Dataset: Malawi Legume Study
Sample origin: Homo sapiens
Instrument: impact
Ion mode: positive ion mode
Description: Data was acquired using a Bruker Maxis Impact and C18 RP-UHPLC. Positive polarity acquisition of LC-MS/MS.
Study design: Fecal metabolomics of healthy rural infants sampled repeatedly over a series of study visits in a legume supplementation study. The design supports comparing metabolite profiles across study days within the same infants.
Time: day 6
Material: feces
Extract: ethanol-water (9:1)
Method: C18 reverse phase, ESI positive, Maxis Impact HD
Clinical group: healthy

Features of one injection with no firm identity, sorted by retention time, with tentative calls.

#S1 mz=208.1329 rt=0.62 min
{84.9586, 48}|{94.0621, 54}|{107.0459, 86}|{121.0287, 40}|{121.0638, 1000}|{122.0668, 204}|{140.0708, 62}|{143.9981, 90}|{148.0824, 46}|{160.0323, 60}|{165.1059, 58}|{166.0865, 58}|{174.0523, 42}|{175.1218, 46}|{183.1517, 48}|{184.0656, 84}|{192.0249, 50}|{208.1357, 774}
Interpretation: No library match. Ranked ion formulas (unconfirmed): C12H18NO2+ 0.14.

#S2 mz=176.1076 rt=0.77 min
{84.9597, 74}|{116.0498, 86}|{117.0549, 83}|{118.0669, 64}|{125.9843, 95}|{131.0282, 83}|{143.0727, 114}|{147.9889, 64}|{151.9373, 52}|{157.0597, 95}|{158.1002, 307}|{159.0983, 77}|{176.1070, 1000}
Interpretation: Best ion formula, uncertain: C11H14NO+.

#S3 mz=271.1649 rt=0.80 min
{109.0986, 77}|{110.0966, 128} "C7H12N+"|{116.0728, 147}|{128.1062, 1000} "C7H14NO+"|{159.0596, 96}|{170.9809, 73}|{176.1095, 86}|{182.9996, 86}|{183.1140, 61} "C9H15N2O2+"|{195.9648, 64}|{201.0011, 86}|{202.0262, 128}|{209.0313, 99}|{237.0295, 86}|{242.0721, 70}|{251.0284, 57}|{265.0216, 57}|{265.0630, 102}
Interpretation: Likely formula C13H22N2O4 ([M+H]+, ion C13H23N2O4+). A better scan would help confirm this. (p = 0.77)

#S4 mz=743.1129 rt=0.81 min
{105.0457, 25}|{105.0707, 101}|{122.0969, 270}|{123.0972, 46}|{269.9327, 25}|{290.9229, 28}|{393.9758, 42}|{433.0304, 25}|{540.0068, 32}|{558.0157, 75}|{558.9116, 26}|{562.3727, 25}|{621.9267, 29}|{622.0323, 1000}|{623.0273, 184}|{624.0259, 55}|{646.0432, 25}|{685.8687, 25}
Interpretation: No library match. No confident formula. Small ions: 122.0969 C8H12N+, 105.0707 C8H9+.

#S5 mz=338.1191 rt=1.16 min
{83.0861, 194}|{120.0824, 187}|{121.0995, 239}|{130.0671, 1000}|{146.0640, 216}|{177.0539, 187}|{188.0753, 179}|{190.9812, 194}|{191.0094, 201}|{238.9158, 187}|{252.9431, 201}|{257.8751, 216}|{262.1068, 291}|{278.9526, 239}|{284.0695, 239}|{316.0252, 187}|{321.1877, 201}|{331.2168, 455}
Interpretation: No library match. No confident formula. Small ions: 83.0861 C6H11+.

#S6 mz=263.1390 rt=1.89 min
{103.0512, 57} "C3H7N2O2+"|{116.0695, 406} "C5H10NO2+"|{119.0487, 52} "C8H7O+"|{120.0804, 287} "C8H10N+"|{129.1065, 52}|{135.0507, 81}|{145.0280, 285} "C9H5O2+"|{147.1111, 52}|{159.0434, 86} "C10H7O2+"|{166.0884, 71}|{177.0553, 1000} "C10H9O3+"|{193.0334, 76}|{218.0171, 62}|{236.0479, 52}|{239.0397, 57}|{244.8651, 57}|{248.1337, 67}|{263.1373, 420} "C14H19N2O3+ (precursor)"
Interpretation: Likely formula C14H18N2O3 ([M+H]+, ion C14H19N2O3+). (p = 0.81)

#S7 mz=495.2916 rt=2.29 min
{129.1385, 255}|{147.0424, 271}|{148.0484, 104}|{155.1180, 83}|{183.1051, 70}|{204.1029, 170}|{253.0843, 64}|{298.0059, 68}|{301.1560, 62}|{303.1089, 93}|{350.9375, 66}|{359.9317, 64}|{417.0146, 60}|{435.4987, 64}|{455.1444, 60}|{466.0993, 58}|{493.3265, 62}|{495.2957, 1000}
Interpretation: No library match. No confident formula. Small ions: 129.1385 C7H17N2+.

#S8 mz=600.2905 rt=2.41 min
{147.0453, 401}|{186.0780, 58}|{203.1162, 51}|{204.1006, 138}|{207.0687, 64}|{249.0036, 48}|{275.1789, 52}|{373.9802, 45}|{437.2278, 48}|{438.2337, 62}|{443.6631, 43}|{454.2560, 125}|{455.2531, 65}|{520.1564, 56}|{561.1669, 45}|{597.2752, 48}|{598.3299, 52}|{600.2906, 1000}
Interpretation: Best ion formula, uncertain: C31H42N3O9+. A better scan would help confirm this.

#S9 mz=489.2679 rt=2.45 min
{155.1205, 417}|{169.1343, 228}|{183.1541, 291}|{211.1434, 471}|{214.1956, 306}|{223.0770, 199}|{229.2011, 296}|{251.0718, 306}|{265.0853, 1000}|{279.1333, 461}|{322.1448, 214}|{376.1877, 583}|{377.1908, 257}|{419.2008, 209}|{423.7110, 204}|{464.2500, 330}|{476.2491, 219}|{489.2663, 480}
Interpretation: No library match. No confident formula. Small ions: 169.1343 C9H17N2O+.

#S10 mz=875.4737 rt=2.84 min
{147.0454, 87}|{204.0990, 66}|{253.1060, 40}|{274.1920, 48} "C16H24N3O+"|{275.1699, 59} "C11H23N4O4+"|{285.9966, 43}|{292.2026, 434} "C16H26N3O2+"|{364.2807, 39}|{393.1674, 42}|{421.2006, 40}|{438.1822, 40}|{438.2403, 1000}|{439.2415, 457}|{440.2447, 56}|{454.4355, 55}|{460.2205, 294}|{652.2009, 42}|{691.2629, 40}
Interpretation: [2M+H]+ of C25H31N3O4; a weak lead is Dicoumaroyl Spermidine, O=C(C=Cc1ccc(O)cc1)NCCCCNCCCNC(=O)C=Cc1ccc(O)cc1 or something close to it. This ion alone may not settle the call. (p = 0.53)

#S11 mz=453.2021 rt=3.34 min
{122.0253, 104}|{143.1193, 333}|{147.0439, 797} "C9H7O2+"|{148.0439, 75}|{169.1099, 112}|{204.0983, 221}|{286.1334, 78}|{289.1528, 179} "C16H21N2O3+"|{307.0975, 99} "C19H15O4+"|{307.1639, 1000} "C16H23N2O4+"|{308.1673, 125}|{324.0225, 91}|{333.1501, 94} "C22H21O3+"|{360.4307, 81}|{380.3010, 88}|{396.2419, 88}|{448.9568, 109}|{453.2044, 236} "C25H29N2O6+ (precursor)"
Interpretation: Likely formula C25H28N2O6 ([M+H]+, ion C25H29N2O6+). (p = 0.75)

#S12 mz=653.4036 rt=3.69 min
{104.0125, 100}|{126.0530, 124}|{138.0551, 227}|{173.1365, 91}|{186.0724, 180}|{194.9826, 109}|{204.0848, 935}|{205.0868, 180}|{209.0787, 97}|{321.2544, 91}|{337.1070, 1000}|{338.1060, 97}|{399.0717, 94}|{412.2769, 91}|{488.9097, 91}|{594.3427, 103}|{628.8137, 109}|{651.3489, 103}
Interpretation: Best ion formula, uncertain: C34H57N2O10+. A better scan would help confirm this.

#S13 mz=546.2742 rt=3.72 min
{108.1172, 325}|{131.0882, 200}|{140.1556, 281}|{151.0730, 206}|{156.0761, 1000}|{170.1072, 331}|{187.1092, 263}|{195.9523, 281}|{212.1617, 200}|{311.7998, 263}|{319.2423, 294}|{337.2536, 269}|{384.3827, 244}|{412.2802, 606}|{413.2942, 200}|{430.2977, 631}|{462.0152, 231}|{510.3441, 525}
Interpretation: Ion formula C26H44NO9S+; adduct and structure open. A better scan would help confirm this.

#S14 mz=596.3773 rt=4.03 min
{126.0526, 114}|{127.0339, 75}|{138.0549, 544} "C7H8NO2+"|{139.0617, 124} "C7H9NO2+•"|{144.0649, 114} "C6H10NO3+"|{186.0752, 272} "C8H12NO4+"|{189.0064, 80}|{204.0603, 80}|{204.0872, 1000} "C8H14NO5+"|{205.0888, 344}|{222.0976, 228} "C8H16NO6+"|{299.1389, 104}|{321.1902, 88} "C15H29O7+"|{334.9781, 83}|{363.0862, 88}|{400.2396, 91}|{474.5161, 117}|{506.4288, 86}
Interpretation: Best ion formula, uncertain: C32H54NO9+. (p = 0.58).
Ranked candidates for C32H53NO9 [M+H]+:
  CC(=O)NC1C(OC2CCC3(C)C(C2)CC(O)C2C3CCC3(C)C(C(C)CCC(=O)O)CCC23)OC(CO)C(O)C1O 19%
  CC(=O)NC1C(OC2CCC3(C)C(CCC4C3CC(O)C3(C)C(C(C)CCC(=O)O)CCC43)C2)OC(CO)C(O)C1O 14%
  CC(=O)NC1C(OC2CCC3(C)C(C2)C(O)CC2C4CCC(C(C)CCC(=O)O)C4(C)CCC23)OC(CO)C(O)C1O 11%
  CC(=O)NC1C(OC2CC3C4CCC(C(C)CCC(=O)O)C4(C)CCC3C3(C)CCC(O)CC23)OC(CO)C(O)C1O 5%
  CC(=O)NC1C(OC2CC3CC(O)CCC3(C)C3CCC4(C)C(C(C)CCC(=O)O)CCC4C23)OC(CO)C(O)C1O 4%
  none of these 47%

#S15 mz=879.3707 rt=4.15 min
{145.0263, 178}|{151.0768, 85}|{177.0552, 1000} "C10H9O3+"|{265.1570, 96}|{291.1279, 199} "C10H19N4O6+"|{293.0862, 110}|{308.0694, 206}|{308.9796, 96}|{325.1086, 110}|{351.0878, 355}|{352.1037, 110} "C16H18NO8+"|{422.1608, 119}|{439.1850, 435}|{440.1867, 211}|{633.5659, 87}|{703.3317, 245}|{704.3472, 172}|{879.3816, 1000}
Interpretation: Best ion formula, uncertain: C44H55N4O15+. A better scan would help confirm this. (p = 0.72)

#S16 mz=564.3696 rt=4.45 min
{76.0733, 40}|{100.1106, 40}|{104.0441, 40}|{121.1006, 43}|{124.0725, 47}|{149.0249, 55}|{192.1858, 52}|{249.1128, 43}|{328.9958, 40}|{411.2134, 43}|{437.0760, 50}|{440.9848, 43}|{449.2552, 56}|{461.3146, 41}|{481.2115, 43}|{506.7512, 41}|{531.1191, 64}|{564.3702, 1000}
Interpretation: Ion formula C30H55NNaO5S+; adduct and structure open. This ion alone may not settle the call.

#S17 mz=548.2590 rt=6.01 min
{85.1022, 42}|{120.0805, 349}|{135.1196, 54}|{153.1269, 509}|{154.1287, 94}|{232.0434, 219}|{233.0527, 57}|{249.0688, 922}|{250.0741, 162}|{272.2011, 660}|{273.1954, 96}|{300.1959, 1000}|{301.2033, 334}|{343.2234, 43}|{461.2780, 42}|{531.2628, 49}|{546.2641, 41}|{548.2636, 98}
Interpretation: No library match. No confident formula. Small ions: 120.0805 C8H10N+. Possible markers: 120.0805 (phenylalanine immonium).

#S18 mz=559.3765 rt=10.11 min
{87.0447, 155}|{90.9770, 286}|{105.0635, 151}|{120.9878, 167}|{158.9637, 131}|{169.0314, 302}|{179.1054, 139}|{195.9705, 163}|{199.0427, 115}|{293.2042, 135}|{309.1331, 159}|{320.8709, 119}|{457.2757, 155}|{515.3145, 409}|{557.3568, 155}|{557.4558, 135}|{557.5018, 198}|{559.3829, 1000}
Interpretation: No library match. No confident formula. Small ions: 87.0447 C4H7O2+.

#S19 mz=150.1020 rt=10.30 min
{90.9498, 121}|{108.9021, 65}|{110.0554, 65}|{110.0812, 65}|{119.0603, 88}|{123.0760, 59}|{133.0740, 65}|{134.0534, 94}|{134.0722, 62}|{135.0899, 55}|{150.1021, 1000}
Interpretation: Best ion formula, uncertain: C8H12N3+. A better scan would help confirm this.
